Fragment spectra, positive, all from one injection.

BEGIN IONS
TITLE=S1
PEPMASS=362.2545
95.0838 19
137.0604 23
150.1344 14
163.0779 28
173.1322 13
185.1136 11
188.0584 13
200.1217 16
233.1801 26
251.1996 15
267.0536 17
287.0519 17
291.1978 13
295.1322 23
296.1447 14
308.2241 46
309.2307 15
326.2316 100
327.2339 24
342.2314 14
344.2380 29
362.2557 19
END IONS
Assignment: Precursor loses 2 H2O to 326.2316, 3 H2O to 308.2241. Best ion formula, uncertain: C18H36NO6+. This scan alone may not settle the call. Some main peaks are unassigned, so the spectrum may be mixed. Eluted at 3.3 min.

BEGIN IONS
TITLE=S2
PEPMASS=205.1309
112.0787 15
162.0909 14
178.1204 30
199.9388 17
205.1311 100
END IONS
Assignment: Precursor loses HCN to 178.1204. Composition C10H18N2NaO+; not identified further. This scan alone may not settle the call. Eluted at 3.3 min.

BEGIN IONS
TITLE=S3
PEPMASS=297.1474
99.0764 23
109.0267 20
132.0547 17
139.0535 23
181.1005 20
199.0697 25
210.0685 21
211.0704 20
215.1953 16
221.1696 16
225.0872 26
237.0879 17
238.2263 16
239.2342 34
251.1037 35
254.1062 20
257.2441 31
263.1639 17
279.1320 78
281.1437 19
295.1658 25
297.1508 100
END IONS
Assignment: Best ion formula, uncertain: C19H21O3+. Some main peaks are unassigned, so the spectrum may be mixed. Eluted at 3.3 min.

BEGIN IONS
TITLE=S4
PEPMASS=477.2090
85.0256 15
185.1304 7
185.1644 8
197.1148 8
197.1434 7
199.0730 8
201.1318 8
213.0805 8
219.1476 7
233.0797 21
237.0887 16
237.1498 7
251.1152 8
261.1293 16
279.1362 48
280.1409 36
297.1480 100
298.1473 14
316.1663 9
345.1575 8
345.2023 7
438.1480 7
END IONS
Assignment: Precursor loses C6H12O6 to 297.1480. Main product ions: 297.1480 C19H21O3+, 279.1362 C19H19O2+, 237.1498 C14H21O3+, 237.0887 C16H13O2+, 233.0797 C13H13O4+. Best ion formula, uncertain: C25H33O9+. Eluted at 3.3 min.

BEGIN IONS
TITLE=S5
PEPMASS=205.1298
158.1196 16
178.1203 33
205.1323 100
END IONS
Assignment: Best ion formula, uncertain: C10H18N2NaO+. This scan alone may not settle the call. Eluted at 3.3 min.

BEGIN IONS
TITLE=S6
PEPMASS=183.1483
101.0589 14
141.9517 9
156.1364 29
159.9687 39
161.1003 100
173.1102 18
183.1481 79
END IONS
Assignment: Precursor loses HCN to 156.1364. Composition C10H19N2O+; not identified further. This scan alone may not settle the call. Some main peaks are unassigned, so the spectrum may be mixed. Eluted at 3.3 min.

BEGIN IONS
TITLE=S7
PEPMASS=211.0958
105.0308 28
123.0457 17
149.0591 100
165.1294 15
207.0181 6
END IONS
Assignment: Likely formula C11H14O4 ([M+H]+, ion C11H15O4+). Eluted at 3.3 min.
Possible structures for C11H14O4 [M+H]+ (probability): 2-(2-Hydroxyethoxy)ethyl benzoate, O=C(OCCOCCO)c1ccccc1 (0.44); 5-34DiHydroxyPhenylValeric acid, O=C(O)CCCCc1ccc(O)c(O)c1 (0.06); other (0.50)

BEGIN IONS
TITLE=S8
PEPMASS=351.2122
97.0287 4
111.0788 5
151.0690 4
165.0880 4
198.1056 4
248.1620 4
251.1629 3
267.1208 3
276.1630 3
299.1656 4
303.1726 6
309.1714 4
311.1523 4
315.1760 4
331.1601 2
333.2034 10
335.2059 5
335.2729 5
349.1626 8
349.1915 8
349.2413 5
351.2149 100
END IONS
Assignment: Precursor loses H2O to 333.2034. Best ion formula, uncertain: C18H32NaO5+. This ion alone may not settle the call. Eluted at 3.3 min.

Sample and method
Species: Homo sapiens
MS platform: maXis
Preparation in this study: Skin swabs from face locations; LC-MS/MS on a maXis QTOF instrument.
Treatment: Colgate facial cleanser
Material: facial skin swab
Time: day 14, 24 hours after use
Study: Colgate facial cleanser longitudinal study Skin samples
Tags: Facial cleanser, skin, temporal
Accession: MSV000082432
